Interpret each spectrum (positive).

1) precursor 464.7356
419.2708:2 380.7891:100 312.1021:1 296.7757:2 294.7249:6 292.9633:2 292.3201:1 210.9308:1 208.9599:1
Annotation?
Reads as inorganic or metal-containing ion. (p = 0.65). It comes off at 684 s. Energy setting: 35.

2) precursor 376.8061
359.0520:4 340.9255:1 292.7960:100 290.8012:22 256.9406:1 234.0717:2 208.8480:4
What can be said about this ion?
Reads as inorganic or metal-containing ion. (p = 0.65). It comes off at 689 s. Energy setting: 35.

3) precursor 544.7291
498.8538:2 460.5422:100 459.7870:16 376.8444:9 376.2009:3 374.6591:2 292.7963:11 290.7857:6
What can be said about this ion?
Reads as inorganic or metal-containing ion. (p = 0.80). It comes off at 693 s. Energy setting: 35.

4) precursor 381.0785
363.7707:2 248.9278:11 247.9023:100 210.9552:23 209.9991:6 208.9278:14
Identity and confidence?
Reads as inorganic or metal-containing ion. (p = 0.65) The spectrum may be mixed. It comes off at 698 s. Energy setting: 35.

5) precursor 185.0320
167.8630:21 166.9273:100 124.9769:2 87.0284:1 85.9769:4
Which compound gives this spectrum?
Reads as inorganic or metal-containing ion. (p = 0.65) The spectrum may be mixed. It comes off at 703 s. Energy setting: 35.

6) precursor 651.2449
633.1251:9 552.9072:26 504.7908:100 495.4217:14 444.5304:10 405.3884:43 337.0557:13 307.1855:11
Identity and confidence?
Tentative composition C23H43N2O19+. Much of the strong signal is not assigned to this ion. It comes off at 715 s. Energy setting: 35.

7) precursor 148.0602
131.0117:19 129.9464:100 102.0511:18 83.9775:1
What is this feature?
Tentative composition C5H10NO4+. Much of the strong signal is not assigned to this ion. The spectrum may be mixed. It comes off at 717 s. Energy setting: 35.

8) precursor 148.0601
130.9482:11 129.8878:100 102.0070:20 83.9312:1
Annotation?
Tentative composition C5H10NO4+. Much of the strong signal is not assigned to this ion. It comes off at 719 s. Energy setting: 35.

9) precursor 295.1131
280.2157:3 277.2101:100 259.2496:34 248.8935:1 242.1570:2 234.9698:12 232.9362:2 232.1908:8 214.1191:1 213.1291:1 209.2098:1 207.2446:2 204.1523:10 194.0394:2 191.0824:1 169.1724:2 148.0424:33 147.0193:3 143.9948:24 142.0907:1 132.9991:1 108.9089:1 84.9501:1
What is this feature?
Tentative composition C10H19N2O8+. Another ion of the same compound would help confirm this. Much of the strong signal is not assigned to this ion. It comes off at 725 s. Energy setting: 35.

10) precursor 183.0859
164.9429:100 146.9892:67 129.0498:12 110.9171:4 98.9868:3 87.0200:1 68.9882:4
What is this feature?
Tentative composition C6H15O6+. This scan alone may not settle the call. Much of the strong signal is not assigned to this ion. It comes off at 728 s. Energy setting: 35.

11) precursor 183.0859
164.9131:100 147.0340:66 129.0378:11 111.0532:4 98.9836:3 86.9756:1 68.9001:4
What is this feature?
Tentative composition C6H15O6+. This scan alone may not settle the call. Much of the strong signal is not assigned to this ion. The spectrum may be mixed. It comes off at 730 s. Energy setting: 35.

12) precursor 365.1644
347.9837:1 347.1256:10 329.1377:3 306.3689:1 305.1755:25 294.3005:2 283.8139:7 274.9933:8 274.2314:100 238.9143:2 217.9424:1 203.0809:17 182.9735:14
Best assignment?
Tentative composition C12H29O12+. Another ion of the same compound would help confirm this. Much of the strong signal is not assigned to this ion. It comes off at 731 s. Energy setting: 35.

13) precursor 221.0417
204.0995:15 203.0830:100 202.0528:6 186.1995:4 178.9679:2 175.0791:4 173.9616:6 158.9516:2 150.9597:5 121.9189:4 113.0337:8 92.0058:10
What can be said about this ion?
Tentative composition C6H14KO6+. Another ion of the same compound would help confirm this. Much of the strong signal is not assigned to this ion. It comes off at 731 s. Energy setting: 35.

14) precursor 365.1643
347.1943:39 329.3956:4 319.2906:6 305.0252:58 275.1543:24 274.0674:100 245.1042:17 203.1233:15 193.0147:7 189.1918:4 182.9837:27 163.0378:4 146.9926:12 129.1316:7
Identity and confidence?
Tentative composition C12H29O12+. Another ion of the same compound would help confirm this. Much of the strong signal is not assigned to this ion. It comes off at 732 s. Energy setting: 35.

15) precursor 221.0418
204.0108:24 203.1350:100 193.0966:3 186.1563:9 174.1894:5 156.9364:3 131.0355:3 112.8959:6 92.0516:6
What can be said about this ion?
Tentative composition C6H14KO6+. Another ion of the same compound would help confirm this. Much of the strong signal is not assigned to this ion. It comes off at 733 s. Energy setting: 35.

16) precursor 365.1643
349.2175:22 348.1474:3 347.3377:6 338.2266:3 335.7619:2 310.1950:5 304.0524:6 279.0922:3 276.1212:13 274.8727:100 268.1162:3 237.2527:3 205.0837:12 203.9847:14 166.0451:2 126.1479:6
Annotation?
Tentative composition C12H29O12+. Another ion of the same compound would help confirm this. Much of the strong signal is not assigned to this ion. It comes off at 734 s. Energy setting: 35.

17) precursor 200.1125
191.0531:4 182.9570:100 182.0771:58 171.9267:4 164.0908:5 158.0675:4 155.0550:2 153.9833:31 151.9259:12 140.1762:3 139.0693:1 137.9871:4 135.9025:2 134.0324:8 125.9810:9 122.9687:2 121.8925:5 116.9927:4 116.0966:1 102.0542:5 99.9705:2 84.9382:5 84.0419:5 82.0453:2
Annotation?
Tentative composition C6H18NO6+. Another ion of the same compound would help confirm this. Much of the strong signal is not assigned to this ion. It comes off at 735 s. Energy setting: 35.

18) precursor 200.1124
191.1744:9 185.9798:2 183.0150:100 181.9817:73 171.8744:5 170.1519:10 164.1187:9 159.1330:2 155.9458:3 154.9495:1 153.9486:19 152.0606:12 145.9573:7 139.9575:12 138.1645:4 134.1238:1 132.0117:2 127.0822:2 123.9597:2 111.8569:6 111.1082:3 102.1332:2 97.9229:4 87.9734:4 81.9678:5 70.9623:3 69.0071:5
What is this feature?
Tentative composition C6H18NO6+. Another ion of the same compound would help confirm this. Much of the strong signal is not assigned to this ion. It comes off at 736 s. Energy setting: 35.

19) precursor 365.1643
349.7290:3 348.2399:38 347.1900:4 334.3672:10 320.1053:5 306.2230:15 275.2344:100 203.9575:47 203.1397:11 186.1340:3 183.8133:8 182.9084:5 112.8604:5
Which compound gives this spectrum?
Tentative composition C12H29O12+. Another ion of the same compound would help confirm this. Much of the strong signal is not assigned to this ion. It comes off at 736 s. Energy setting: 35.

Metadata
Listed for the study as a whole: Petroselinum crispum, blank sample
Instrument: LTQ-FT (Thermo Fisher Scientific)
This injection: cultivar: Paramount; treatment: greenhouse grown; tissue: shoot
Dataset: LC-MS analysis of parsley
